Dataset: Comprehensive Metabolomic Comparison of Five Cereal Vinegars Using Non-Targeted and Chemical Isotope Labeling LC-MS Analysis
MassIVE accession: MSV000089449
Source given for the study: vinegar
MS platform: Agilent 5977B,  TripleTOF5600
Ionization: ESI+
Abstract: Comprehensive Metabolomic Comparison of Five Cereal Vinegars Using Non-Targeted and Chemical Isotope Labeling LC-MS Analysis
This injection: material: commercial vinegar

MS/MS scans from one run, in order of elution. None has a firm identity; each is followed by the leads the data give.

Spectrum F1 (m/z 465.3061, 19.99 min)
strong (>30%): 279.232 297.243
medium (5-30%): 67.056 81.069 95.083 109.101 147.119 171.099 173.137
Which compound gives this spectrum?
Likely formula C23H44O9 ([M+H]+, ion C23H45O9+).

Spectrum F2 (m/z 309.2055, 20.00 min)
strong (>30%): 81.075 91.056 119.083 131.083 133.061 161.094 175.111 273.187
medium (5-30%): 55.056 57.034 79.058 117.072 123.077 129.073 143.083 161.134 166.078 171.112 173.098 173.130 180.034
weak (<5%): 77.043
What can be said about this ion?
Ion formula probably C18H29O4+. Some main peaks are unassigned, so the spectrum may be mixed.

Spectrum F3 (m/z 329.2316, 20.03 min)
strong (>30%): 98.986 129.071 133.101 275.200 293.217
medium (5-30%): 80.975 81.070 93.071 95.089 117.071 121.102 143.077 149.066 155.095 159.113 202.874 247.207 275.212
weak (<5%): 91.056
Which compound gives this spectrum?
Ion formula probably C18H33O5+.

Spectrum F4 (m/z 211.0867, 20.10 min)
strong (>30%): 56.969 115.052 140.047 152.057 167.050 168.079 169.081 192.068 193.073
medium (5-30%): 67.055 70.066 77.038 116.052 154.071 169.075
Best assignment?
By mass alone: 70.066 C4H8N+, 67.055 C5H7+. Possible markers: 70.066 (proline immonium). No confident formula. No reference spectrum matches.

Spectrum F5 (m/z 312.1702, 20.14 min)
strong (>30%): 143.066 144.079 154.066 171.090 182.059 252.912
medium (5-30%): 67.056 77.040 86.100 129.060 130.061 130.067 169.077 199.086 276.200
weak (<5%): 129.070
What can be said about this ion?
Ion formula C18H22N3O2+; adduct and structure open.

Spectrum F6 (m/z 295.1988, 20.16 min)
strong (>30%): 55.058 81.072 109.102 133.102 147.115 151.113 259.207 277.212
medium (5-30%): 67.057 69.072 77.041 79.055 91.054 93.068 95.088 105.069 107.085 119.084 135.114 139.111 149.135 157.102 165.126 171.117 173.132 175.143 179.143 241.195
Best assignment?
By mass alone: 109.102 C8H13+, 91.054 C7H7+, 79.055 C6H7+. Possible markers: 91.054 (benzyl or tropylium). No confident formula. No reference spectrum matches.

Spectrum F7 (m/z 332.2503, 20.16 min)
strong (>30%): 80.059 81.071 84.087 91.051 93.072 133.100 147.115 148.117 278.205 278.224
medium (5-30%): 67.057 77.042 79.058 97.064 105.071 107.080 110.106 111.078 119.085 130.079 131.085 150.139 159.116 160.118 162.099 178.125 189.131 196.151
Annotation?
By mass alone: 131.085 C10H11+, 105.071 C8H9+. No confident formula. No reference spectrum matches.

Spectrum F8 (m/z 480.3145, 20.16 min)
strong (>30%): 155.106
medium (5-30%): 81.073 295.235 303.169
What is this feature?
Ion formula C23H46NO9+; adduct and structure open. This scan alone may not settle the call.

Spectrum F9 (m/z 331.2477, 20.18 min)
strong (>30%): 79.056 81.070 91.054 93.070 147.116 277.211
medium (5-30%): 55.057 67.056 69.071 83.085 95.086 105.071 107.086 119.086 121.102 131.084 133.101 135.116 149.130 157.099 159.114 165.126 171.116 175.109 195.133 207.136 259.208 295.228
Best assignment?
Ion formula probably C18H35O5+. This scan alone may not settle the call.

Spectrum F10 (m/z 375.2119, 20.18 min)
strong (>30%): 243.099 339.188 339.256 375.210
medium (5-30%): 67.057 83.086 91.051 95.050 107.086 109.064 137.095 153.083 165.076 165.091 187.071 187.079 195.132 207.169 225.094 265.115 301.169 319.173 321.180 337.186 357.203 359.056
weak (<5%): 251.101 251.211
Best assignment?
Neutral losses: H2O to 357.203, 3 H2O to 321.180. By mass alone: 107.086 C8H11+, 95.050 C6H7O+, 83.086 C6H11+. No confident formula. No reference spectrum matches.

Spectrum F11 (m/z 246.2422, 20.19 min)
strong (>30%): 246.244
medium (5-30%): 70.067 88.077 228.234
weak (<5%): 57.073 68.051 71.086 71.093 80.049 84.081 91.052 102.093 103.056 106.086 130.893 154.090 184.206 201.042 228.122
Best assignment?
Ion formula C14H32NO2+; adduct and structure open. This scan alone may not settle the call.

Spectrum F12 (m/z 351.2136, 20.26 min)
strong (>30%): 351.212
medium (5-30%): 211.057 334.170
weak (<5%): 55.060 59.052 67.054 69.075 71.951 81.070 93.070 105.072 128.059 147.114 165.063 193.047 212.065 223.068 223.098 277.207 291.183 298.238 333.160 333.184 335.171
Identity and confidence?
By mass alone: 93.070 C7H9+, 81.070 C6H9+, 67.054 C5H7+. No confident formula. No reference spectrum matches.

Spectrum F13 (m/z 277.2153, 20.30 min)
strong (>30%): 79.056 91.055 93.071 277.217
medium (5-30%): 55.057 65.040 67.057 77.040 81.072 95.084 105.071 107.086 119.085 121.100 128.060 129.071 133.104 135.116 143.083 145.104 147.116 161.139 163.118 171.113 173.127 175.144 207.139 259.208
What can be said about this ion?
Ion formula C18H29O2+; adduct and structure open. This scan alone may not settle the call.

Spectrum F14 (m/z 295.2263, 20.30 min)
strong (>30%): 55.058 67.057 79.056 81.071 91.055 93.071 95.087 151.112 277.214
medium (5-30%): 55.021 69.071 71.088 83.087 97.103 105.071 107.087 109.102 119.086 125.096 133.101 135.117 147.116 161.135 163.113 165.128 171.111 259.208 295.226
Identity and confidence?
Ion formula C18H31O3+; adduct and structure open. This scan alone may not settle the call.

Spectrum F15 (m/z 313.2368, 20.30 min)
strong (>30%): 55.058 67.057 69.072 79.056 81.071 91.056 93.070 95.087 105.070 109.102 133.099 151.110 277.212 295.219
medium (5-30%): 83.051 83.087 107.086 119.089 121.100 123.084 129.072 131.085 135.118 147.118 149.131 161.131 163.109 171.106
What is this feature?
Ion formula C18H33O4+; adduct and structure open. This scan alone may not settle the call. Some main peaks are unassigned, so the spectrum may be mixed.

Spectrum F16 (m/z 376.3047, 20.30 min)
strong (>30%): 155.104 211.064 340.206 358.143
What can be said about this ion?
Ion formula probably C20H42NO5+. This scan alone may not settle the call.

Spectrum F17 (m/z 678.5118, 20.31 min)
strong (>30%): 155.105 173.117 [C9H17O3+] 195.137 [C12H19O2+] 213.147 277.214 295.225 [C18H31O3+] 348.276 [C18H38NO5+]
medium (5-30%): 149.132 [C11H17+] 151.113 171.104 [C12H13N+•] 177.128 [C12H17O+] 190.143 [C9H20NO3+] 241.196 [C18H25+] 259.203 313.235 330.259
weak (<5%): 107.081 119.081 133.099 135.113 137.097 159.115 161.130 163.110 179.140 185.129 211.165 348.143
What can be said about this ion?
Ion formula probably C36H72NO10+. This scan alone may not settle the call.

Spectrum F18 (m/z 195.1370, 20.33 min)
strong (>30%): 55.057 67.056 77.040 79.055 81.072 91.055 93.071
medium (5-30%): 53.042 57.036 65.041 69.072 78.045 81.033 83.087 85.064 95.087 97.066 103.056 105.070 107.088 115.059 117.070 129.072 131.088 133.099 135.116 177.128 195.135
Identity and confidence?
Ion formula C12H19O2+; adduct and structure open. This scan alone may not settle the call. Some main peaks are unassigned, so the spectrum may be mixed.

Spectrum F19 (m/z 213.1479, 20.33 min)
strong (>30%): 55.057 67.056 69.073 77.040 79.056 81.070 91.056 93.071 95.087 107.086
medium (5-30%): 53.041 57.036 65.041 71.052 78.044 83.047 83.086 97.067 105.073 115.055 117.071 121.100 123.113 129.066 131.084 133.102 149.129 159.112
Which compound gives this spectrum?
Ion formula C12H21O3+; adduct and structure open. This ion alone may not settle the call.
